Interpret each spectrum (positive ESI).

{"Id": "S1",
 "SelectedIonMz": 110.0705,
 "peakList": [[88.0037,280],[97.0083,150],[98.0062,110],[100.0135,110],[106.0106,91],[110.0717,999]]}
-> Tentative composition C5H8N3+. This scan alone may not settle the call. tR 587 s.

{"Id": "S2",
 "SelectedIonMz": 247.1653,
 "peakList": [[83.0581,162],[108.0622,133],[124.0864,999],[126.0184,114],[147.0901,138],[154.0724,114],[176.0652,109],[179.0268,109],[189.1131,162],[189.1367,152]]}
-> Fragments: 147.0901 C9H11N2+, 126.0184 C5H4NO3+. Tentative composition C11H23N2O4+. tR 593 s.

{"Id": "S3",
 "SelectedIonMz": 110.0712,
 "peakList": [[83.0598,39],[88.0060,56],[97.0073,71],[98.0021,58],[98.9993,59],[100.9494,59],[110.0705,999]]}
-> Precursor loses HCN to 83.0598. Composition C5H8N3+; not identified further. This scan alone may not settle the call. tR 593 s.

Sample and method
Species named by the depositors: Homo sapiens
Mass spectrometer: maXis
Preparation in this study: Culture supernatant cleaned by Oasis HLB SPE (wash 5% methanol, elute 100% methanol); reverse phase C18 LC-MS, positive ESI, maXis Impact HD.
Strain: Lactobacillus crispatus EX533959VC03
Medium: reinforced clostridial medium
Setting: aerobic
Material: culture supernatant
Extract: SPE, 100% methanol elution
Method: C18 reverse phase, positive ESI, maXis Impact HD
Project: HMP cultures full set
MassIVE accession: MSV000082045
